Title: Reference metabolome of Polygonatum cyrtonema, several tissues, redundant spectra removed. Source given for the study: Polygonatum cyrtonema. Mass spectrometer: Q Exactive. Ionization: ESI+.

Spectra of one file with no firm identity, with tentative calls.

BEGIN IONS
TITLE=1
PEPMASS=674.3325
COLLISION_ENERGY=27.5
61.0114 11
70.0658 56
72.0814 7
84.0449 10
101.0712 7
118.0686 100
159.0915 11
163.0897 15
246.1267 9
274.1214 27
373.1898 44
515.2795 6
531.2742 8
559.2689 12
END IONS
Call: Small ions: 159.0915 C10H11N2+, 101.0712 C4H9N2O+, 84.0449 C4H6NO+, 72.0814 C4H10N+, 70.0658 C4H8N+. Often a marker: 70.0658 (proline immonium); isomers are possible. No formula scored well. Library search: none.

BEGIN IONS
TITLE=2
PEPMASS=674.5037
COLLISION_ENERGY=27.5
57.0707 68 C4H9+
59.0499 17 C3H7O+
71.0862 61 C5H11+
85.1017 52 C6H13+
87.0445 14 C4H7O2+
89.0602 100 C4H9O2+
99.1173 6 C7H15+
103.0755 7 C5H11O2+
131.0701 5 C6H11O3+
133.0858 72 C6H13O3+
141.1637 6 C10H21+
177.1120 28 C8H17O4+
243.2320 5 C15H31O2+
459.2791 8 C20H43O11+
END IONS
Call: [M+NH4]+ of C33H68O12; a weak lead is CCCCCCCCCCCOCCOCCOCCOCCOCCOCCOCCOCCOCCOCCOCCO or something close to it. Class: Organooxygen compounds.
Candidates for C33H68O12 [M+NH4]+, with the chance of each: CCCCCCCCCCCOCCOCCOCCOCCOCCOCCOCCOCCOCCOCCOCCO, p=0.64; none of these, p=0.36

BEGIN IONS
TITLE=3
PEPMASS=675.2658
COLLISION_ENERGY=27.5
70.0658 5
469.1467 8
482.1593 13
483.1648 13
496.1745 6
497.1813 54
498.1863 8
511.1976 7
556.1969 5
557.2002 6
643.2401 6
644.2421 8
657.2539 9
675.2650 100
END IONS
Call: Mass differences fit CH4O to 643.2401. Candidate ion formulas, none certain: C35H39N4O10+ (81% of fragment height). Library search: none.

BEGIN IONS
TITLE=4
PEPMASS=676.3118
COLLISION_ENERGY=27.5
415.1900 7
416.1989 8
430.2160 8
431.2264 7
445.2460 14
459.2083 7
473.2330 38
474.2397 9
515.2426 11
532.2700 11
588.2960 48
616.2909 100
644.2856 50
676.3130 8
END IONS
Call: Mass differences fit CH4O to 644.2856, C2H4O2 to 616.2909, C8H13NO5 to 473.2330. No formula scored well. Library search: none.

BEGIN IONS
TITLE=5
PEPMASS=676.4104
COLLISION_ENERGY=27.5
67.0549 32 C5H7+
70.0658 57
72.0814 15
81.0704 61 C6H9+
84.0813 19
85.0653 15 C5H9O+
86.0969 22
95.0859 100 C7H11+
103.0393 45 C4H7O3+
109.1014 24 C8H13+
155.1428 34 C10H19O+
169.1587 28 C11H21O+
235.1174 19 C10H19O6+
253.1278 25 C10H21O7+
END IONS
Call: Ion formula probably C30H62NO15+. This spectrum alone may not be enough to confirm it.

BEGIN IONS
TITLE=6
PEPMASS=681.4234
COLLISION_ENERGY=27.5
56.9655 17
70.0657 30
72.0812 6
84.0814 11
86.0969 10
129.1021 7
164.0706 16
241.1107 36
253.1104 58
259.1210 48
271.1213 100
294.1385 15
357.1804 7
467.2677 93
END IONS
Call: Small ions: 129.1021 C6H13N2O+, 86.0969 C5H12N+, 84.0814 C5H10N+, 72.0812 C4H10N+, 70.0657 C4H8N+. Often a marker: 70.0657 (proline immonium); isomers are possible. Candidate ion formulas, none certain: C36H62N2O8P+ (93% of fragment height). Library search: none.

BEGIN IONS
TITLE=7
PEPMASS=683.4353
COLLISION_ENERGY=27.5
55.0551 23 C4H7+
67.0550 64 C5H7+
79.0548 50 C6H7+
81.0705 73 C6H9+
91.0545 25 C7H7+
93.0703 41 C7H9+
95.0859 63 C7H11+
105.0702 22 C8H9+
119.0855 28 C9H11+
161.1323 24 C12H17+
253.1789 24
271.1904 36 C15H27O4+
307.2265 100 C19H31O3+
503.3731 41 C31H51O5+ (C6H12O6 lost)
END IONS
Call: Ion formula probably C37H63O11+.

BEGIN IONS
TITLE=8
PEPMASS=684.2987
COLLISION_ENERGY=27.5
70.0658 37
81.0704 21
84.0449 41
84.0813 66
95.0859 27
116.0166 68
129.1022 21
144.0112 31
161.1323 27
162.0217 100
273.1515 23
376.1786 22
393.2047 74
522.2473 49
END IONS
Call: Mass differences fit C6H10O5 to 522.2473. Small ions: 161.1323 C12H17+, 129.1022 C6H13N2O+, 95.0859 C7H11+, 84.0813 C5H10N+, 84.0449 C4H6NO+, 81.0704 C6H9+. Often a marker: 84.0813 (lysine or pipecolate immonium), 84.0449 (glutamate or glutamine fragment); isomers are possible. No formula scored well. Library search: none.

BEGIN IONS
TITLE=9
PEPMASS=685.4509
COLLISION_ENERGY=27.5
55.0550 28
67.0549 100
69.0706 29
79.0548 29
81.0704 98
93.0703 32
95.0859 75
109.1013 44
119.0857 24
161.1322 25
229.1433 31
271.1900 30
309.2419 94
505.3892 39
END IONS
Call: Mass differences fit C6H12O6 to 505.3892. Small ions: 161.1322 C12H17+, 119.0857 C9H11+, 109.1013 C8H13+, 95.0859 C7H11+, 93.0703 C7H9+, 81.0704 C6H9+, 79.0548 C6H7+. No formula scored well. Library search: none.

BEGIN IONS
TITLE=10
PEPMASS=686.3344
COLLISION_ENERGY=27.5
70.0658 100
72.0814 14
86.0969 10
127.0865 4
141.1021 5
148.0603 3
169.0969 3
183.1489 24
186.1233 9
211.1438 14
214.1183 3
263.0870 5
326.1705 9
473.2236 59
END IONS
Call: Small ions: 86.0969 C5H12N+, 72.0814 C4H10N+, 70.0658 C4H8N+. Often a marker: 70.0658 (proline immonium); isomers are possible. No formula scored well. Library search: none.

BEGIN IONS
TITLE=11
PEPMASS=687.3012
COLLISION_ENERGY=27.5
209.1067 6 C14H13N2+
223.1221 5
224.1303 4
237.1381 15 C16H17N2+
238.1461 8
265.1337 10 C17H17N2O+
266.1412 5
325.1537 8
525.2492 5
595.2563 6 C34H35N4O6+ (C3H8O3 lost)
609.2706 15 C35H37N4O6+ (C2H6O3 lost)
627.2806 32 C35H39N4O7+ (C2H4O2 lost)
655.2753 100 C36H39N4O8+ (CH4O lost)
656.2789 7
END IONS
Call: Ion C37H43N4O9+, likely [M+H]+ of C37H42N4O9; structure open. Class: Tetrapyrroles and derivatives.

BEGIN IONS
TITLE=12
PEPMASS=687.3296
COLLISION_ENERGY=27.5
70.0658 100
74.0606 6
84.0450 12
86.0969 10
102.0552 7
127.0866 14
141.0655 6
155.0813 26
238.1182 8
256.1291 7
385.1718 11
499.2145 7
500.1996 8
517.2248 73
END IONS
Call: Small ions: 155.0813 C7H11N2O2+, 141.0655 C6H9N2O2+, 127.0866 C6H11N2O+, 102.0552 C4H8NO2+, 86.0969 C5H12N+, 84.0450 C4H6NO+, 74.0606 C3H8NO+. No formula scored well. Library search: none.

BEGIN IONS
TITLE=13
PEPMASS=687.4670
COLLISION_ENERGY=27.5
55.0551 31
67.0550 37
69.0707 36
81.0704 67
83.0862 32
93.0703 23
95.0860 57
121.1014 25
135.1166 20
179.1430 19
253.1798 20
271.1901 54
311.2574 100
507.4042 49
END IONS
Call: Mass differences fit C6H12O6 to 507.4042. Candidate ion formulas, none certain: C37H67O11+ (77% of fragment height). The first would be C37H66O11 as [M+H]+. Assuming C37H67O11+: peaks explained: 507.4042 C31H55O5+, 311.2574 C19H35O3+, 271.1901 C15H27O4+, 253.1798 C15H25O3+, 179.1430 C12H19O+, 135.1166 C10H15+, 121.1014 C9H13+, 95.0860 C7H11+, 93.0703 C7H9+, 83.0862 C6H11+, 81.0704 C6H9+, 69.0707 C5H9+, 67.0550 C5H7+, 55.0551 C4H7+. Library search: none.

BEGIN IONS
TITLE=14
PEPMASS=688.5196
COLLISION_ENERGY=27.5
57.0707 89 C4H9+
59.0499 14 C3H7O+
71.0862 60 C5H11+
73.0654 5 C4H9O+
85.1017 52 C6H13+
87.0445 16 C4H7O2+
89.0602 100 C4H9O2+
99.1173 7 C7H15+
103.0756 7 C5H11O2+
131.0702 7 C6H11O3+
133.0858 85 C6H13O3+
155.1790 6 C11H23+
177.1119 29 C8H17O4+
459.2788 10
END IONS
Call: [M+NH4]+ of C34H70O12; a weak lead is CCCCCCCCCCCCOCCOCCOCCOCCOCCOCCOCCOCCOCCOCCOCCO or something close to it. Class: Organooxygen compounds.
Candidates for C34H70O12 [M+NH4]+, with the chance of each: CCCCCCCCCCCCOCCOCCOCCOCCOCCOCCOCCOCCOCCOCCOCCO, p=0.56; none of these, p=0.44

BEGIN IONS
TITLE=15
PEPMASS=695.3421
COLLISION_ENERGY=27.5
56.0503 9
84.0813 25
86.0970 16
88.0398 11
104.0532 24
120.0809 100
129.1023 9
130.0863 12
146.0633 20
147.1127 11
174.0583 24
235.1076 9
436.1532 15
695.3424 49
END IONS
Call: Small ions: 147.1127 C6H15N2O2+, 130.0863 C6H12NO2+, 129.1023 C6H13N2O+, 120.0809 C8H10N+, 88.0398 C3H6NO2+, 86.0970 C5H12N+, 84.0813 C5H10N+. Often a marker: 120.0809 (phenylalanine immonium), 86.0970 (leucine or isoleucine immonium), 84.0813 (lysine or pipecolate immonium); isomers are possible. No formula scored well. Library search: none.

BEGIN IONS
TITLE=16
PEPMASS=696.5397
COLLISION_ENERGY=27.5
67.0549 10 C5H7+
69.0706 8 C5H9+
79.0548 9 C6H7+
81.0704 9 C6H9+
82.0657 6 C5H8N+
91.0547 7 C7H7+
93.0703 8 C7H9+
94.0655 16 C6H8N+
95.0734 6
95.0859 7 C7H11+
262.2526 100 C18H32N+
516.4770 22 C34H62NO2+ (C6H12O6 lost)
518.4920 8 C34H64NO2+ (C6H10O6 lost)
534.4869 6 C34H64NO3+ (C6H10O5 lost)
END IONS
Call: A weak lead: HexCer 34:3;O2, C40H73NO8, [M+H]+.

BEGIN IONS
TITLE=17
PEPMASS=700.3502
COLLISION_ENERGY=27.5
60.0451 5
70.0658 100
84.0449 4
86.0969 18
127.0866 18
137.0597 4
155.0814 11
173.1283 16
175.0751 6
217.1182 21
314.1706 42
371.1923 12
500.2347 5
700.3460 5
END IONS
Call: Small ions: 173.1283 C8H17N2O2+, 155.0814 C7H11N2O2+, 127.0866 C6H11N2O+, 86.0969 C5H12N+. Often a marker: 86.0969 (leucine or isoleucine immonium); isomers are possible. No formula scored well. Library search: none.

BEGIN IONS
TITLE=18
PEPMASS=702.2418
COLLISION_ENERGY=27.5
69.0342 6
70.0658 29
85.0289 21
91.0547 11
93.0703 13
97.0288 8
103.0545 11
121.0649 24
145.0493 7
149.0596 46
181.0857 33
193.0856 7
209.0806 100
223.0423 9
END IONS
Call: Small ions: 121.0649 C8H9O+, 103.0545 C8H7+, 97.0288 C5H5O2+, 93.0703 C7H9+, 91.0547 C7H7+, 85.0289 C4H5O2+. Candidate ion formulas, none certain: C25H45NNaO20+ (87% of fragment height). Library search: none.

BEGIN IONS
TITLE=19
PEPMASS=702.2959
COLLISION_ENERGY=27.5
70.0658 3
85.0289 5 C4H5O2+
129.0698 7 C10H9+
131.0854 7 C10H11+
141.0696 5 C11H9+
157.0646 6 C11H9O+
158.0725 3
159.0803 6 C11H11O+
174.0674 13 C11H10O2+•
175.0751 3
186.0672 3
189.0907 26 C12H13O2+
201.0908 10 C13H13O2+
219.1013 100 C13H15O3+
END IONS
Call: [M+NH4]+ of C32H44O16; a weak lead is COc1cc(C2c3cc(O)c(OC)cc3CC(CO)C2COC2OC(CO)C(O)C(O)C2OC2OC(CO)C(O)C(O)C2O)ccc1O or something close to it.
Candidates for C32H44O16 [M+NH4]+, with the chance of each: COc1cc(C2c3cc(O)c(OC)cc3CC(CO)C2COC2OC(CO)C(O)C(O)C2OC2OC(CO)C(O)C(O)C2O)ccc1O, p=0.13; Clemastanin B, COc1cc(CC2COC(c3ccc(OC4OC(CO)C(O)C(O)C4O)c(OC)c3)C2CO)ccc1OC1OC(CO)C(O)C(O)C1O, p=0.08; none of these, p=0.79

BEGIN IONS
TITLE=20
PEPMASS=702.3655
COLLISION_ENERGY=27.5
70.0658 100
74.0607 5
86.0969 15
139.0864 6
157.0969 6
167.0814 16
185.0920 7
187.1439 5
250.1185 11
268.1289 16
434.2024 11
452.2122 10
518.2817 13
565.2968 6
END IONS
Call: Small ions: 167.0814 C8H11N2O2+, 157.0969 C7H13N2O2+, 139.0864 C7H11N2O+, 86.0969 C5H12N+, 74.0607 C3H8NO+. No formula scored well. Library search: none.

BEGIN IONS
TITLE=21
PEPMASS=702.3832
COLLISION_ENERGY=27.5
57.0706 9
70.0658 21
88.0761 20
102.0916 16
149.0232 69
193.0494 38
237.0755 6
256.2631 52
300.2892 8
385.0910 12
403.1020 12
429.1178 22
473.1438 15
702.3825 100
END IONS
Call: Candidate ion formulas, none certain: C38H56NO11+ (90% of fragment height). Assuming C38H56NO11+: assigned ions: 473.1438 C24H25O10+, 429.1178 C22H21O9+, 403.1020 C20H19O9+, 385.0910 C20H17O8+, 300.2892 C18H38NO2+, 256.2631 C16H34NO+, 237.0755 C12H13O5+, 193.0494 C10H9O4+, 149.0232 C8H5O3+, 102.0916 C5H12NO+, 88.0761 C4H10NO+, 70.0658 C4H8N+, 57.0706 C4H9+. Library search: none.

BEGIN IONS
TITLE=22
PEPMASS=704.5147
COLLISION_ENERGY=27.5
57.0707 40 C4H9+
59.0500 16 C3H7O+
71.0862 77 C5H11+
85.1017 43 C6H13+
87.0446 17 C4H7O2+
89.0602 100 C4H9O2+
103.0756 7 C5H11O2+
127.1481 5 C9H19+
130.0864 5
131.0702 6 C6H11O3+
133.0859 76 C6H13O3+
177.1121 29 C8H17O4+
185.1900 6 C12H25O+
503.3062 6 C22H47O12+
END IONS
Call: [M+NH4]+ of C34H70O13; a weak lead is CCCCCCCCCCOCCOCCOCCOCCOCCOCCOCCOCCOCCOCCOCCOCCO or something close to it. Class: Organooxygen compounds.
Candidates for C34H70O13 [M+NH4]+, with the chance of each: CCCCCCCCCCOCCOCCOCCOCCOCCOCCOCCOCCOCCOCCOCCOCCO, p=0.56; none of these, p=0.44

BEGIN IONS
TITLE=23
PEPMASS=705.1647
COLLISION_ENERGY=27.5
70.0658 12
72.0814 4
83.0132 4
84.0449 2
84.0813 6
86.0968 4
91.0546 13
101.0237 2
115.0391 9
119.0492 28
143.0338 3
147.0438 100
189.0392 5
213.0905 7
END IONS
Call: Small ions: 115.0391 C5H7O3+, 91.0546 C7H7+, 84.0813 C5H10N+, 70.0658 C4H8N+. No formula scored well. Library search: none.

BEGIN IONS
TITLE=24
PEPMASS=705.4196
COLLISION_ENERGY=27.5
67.0549 58 C5H7+
79.0548 44 C6H7+
81.0704 65 C6H9+
91.0547 43 C7H7+
93.0703 50 C7H9+
95.0859 53 C7H11+
105.0702 45 C8H9+
107.0858 29 C8H11+
119.0857 38 C9H11+
131.0854 36 C10H11+
133.1013 34 C10H13+
145.1012 36 C11H13+
529.3883 100 C33H53O5+ (C6H8O6 lost)
705.4203 42 C39H61O11+ precursor
END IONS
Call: Ion formula probably C39H61O11+.

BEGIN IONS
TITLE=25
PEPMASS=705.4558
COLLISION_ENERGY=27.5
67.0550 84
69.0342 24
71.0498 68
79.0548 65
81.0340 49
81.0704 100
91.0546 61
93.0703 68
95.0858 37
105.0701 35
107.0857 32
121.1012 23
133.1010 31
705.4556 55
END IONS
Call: Small ions: 133.1010 C10H13+, 121.1012 C9H13+, 107.0857 C8H11+, 105.0701 C8H9+, 95.0858 C7H11+, 93.0703 C7H9+, 91.0546 C7H7+, 81.0704 C6H9+, 81.0340 C5H5O+, 79.0548 C6H7+, 71.0498 C4H7O+, 69.0342 C4H5O+. Often a marker: 91.0546 (benzyl or tropylium); isomers are possible. No formula scored well. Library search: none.

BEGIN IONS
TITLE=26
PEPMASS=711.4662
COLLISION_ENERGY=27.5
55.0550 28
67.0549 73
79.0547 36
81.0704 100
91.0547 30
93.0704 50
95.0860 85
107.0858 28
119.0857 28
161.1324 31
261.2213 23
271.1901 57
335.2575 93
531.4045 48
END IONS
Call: Mass differences fit C6H12O6 to 531.4045. Candidate ion formulas, none certain: C39H67O11+ (89% of fragment height). The first would be C39H66O11 as [M+H]+. Assuming C39H67O11+: main product ions: 531.4045 C33H55O5+, 335.2575 C21H35O3+, 271.1901 C15H27O4+, 261.2213 C18H29O+, 161.1324 C12H17+, 119.0857 C9H11+, 107.0858 C8H11+, 95.0860 C7H11+, 93.0704 C7H9+, 91.0547 C7H7+, 81.0704 C6H9+, 79.0547 C6H7+, 67.0549 C5H7+, 55.0550 C4H7+. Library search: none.

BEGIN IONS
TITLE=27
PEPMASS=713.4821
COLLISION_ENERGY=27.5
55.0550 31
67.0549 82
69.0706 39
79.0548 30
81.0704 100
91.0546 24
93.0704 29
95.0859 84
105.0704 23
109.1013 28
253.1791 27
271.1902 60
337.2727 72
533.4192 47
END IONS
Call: Mass differences fit C6H12O6 to 533.4192. Small ions: 109.1013 C8H13+, 105.0704 C8H9+, 95.0859 C7H11+, 93.0704 C7H9+, 91.0546 C7H7+, 81.0704 C6H9+, 79.0548 C6H7+. Often a marker: 91.0546 (benzyl or tropylium); isomers are possible. No formula scored well. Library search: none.

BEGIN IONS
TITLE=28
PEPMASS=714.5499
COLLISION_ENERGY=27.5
67.0549 9 C5H7+
69.0706 7 C5H9+
79.0548 8 C6H7+
81.0704 9 C6H9+
82.0657 7 C5H8N+
91.0546 7 C7H7+
93.0703 9 C7H9+
94.0655 16 C6H8N+
95.0732 6
250.2526 8 C17H32N+
262.2526 100 C18H32N+
280.2632 7 C18H34NO+
516.4768 25 C34H62NO2+ (C6H14O7 lost)
534.4869 15 C34H64NO3+ (C6H12O6 lost)
END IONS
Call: A weak lead: HexCer 34:2;O3, C40H75NO9, [M+H]+.

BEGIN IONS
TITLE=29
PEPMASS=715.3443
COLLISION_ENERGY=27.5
84.0450 35 C4H6NO+
86.0969 34 C5H12N+
91.0546 16 C7H7+
101.0713 10 C4H9N2O+
118.0653 14 C8H8N+
120.0809 100 C8H10N+
136.0756 14 C8H10NO+
146.0599 41 C9H8NO+
165.1021 9 C9H13N2O+
214.1224 18 C14H16NO+
259.1439 35 C15H19N2O2+
276.1342 16 C14H18N3O3+
292.1287 9 C14H18N3O4+
406.2121 12 C24H28N3O3+
END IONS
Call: Ion C38H47N6O8+, likely [M+H]+ of C38H46N6O8; structure open. Class: Carboxylic acids and derivatives.
